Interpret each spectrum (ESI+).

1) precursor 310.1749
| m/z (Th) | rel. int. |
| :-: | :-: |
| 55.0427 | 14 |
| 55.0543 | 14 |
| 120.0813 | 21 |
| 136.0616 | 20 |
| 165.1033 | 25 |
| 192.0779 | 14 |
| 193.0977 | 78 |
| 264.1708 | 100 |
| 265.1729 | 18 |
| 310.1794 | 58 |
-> Mass differences fit CH2O2 to 264.1708. Low-mass fragments fit 136.0616 C5H6N5+, 120.0813 C8H10N+, 55.0543 C4H7+. Commonly read as 136.0616 (protonated adenine), 120.0813 (phenylalanine immonium), though other structures fit. Formula candidates: C15H24N3O4+, score 0.47. It comes off at 734 s.

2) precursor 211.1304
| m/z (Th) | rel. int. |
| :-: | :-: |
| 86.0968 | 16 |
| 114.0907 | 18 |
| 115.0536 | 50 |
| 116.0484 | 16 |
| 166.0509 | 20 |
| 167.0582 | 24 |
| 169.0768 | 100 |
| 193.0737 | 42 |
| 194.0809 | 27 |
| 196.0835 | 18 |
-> Low-mass fragments fit 86.0968 C5H12N+. Commonly read as 86.0968 (leucine or isoleucine immonium), though other structures fit. It comes off at 740 s.

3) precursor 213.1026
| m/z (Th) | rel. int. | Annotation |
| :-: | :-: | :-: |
| 65.0388 | 16 | C5H5+ |
| 75.0232 | 21 |  |
| 77.0380 | 30 | C6H5+ |
| 87.0992 | 16 |  |
| 89.0398 | 22 |  |
| 115.0559 | 17 |  |
| 142.0660 | 14 | C10H8N+ |
| 169.0755 | 39 | C11H9N2+ |
| 170.0834 | 100 | C11H10N2+• |
| 198.0797 | 54 | C12H10N2O+• |
-> Tentatively Harmine, COc1ccc2c(c1)[nH]c1c(C)nccc12 (C13H12N2O, [M+H]+). Estimated probability 0.58. It comes off at 752 s.
Chance of each structure for C13H12N2O [M+H]+: Harmine, COc1ccc2c(c1)[nH]c1c(C)nccc12 58%; 6-Methoxyharman, COc1ccc2[nH]c3c(C)nccc3c2c1 8%; something else 34%

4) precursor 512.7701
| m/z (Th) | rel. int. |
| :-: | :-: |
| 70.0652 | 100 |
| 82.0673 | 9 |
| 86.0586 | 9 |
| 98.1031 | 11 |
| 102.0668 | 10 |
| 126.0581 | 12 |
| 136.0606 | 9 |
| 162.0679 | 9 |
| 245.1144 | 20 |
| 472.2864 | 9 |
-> Low-mass fragments fit 70.0652 C4H8N+. Commonly read as 70.0652 (proline immonium), though other structures fit. It comes off at 752 s.

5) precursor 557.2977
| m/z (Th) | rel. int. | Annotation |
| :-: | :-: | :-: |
| 70.0644 | 100 | C4H8N+ |
| 72.0810 | 11 | C4H10N+ |
| 170.1174 | 10 | C9H16NO2+ |
| 230.1169 | 5 | C14H16NO2+ |
| 246.1173 | 6 |  |
| 263.1377 | 15 |  |
| 295.1634 | 12 |  |
| 360.1922 | 27 | C19H26N3O4+ |
| 361.1952 | 10 |  |
| 362.2018 | 6 |  |
-> Likely formula C29H40N4O7 ([M+H]+, ion C29H41N4O7+). Likely class: Polypeptides. A better scan would help confirm this. Estimated probability 0.91. It comes off at 752 s.

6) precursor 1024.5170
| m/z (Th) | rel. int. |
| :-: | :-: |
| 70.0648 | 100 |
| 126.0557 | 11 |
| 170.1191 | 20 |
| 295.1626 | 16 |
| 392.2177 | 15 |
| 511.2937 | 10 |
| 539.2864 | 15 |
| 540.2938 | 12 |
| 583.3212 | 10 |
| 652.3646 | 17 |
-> Low-mass fragments fit 126.0557 C6H8NO2+, 70.0648 C4H8N+. Commonly read as 70.0648 (proline immonium), though other structures fit. It comes off at 753 s.

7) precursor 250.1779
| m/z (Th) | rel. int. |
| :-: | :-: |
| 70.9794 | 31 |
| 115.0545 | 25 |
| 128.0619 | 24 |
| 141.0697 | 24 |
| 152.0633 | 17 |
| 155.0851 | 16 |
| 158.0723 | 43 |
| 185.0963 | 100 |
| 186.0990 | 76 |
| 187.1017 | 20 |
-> The ion is C13H25NNaO2+. Another ion of the same compound would help confirm this. Some main peaks are unassigned, so the spectrum may be mixed. It comes off at 756 s.

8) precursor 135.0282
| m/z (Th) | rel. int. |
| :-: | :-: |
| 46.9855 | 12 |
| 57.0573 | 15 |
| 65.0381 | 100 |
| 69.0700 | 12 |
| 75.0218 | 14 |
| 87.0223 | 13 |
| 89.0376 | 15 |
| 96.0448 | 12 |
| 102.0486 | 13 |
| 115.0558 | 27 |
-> Low-mass fragments fit 96.0448 C5H6NO+, 65.0381 C5H5+. It comes off at 757 s.

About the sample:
Source: Pseudomonas aeruginosa
Mass spectrometer: timsTOF Pro
Method: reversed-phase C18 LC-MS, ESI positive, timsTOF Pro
Material: bacterial cell pellet
Time: grown to OD600 about 2
Extract: methanol
Strain: isolate ESP046
Medium: LB medium
Project: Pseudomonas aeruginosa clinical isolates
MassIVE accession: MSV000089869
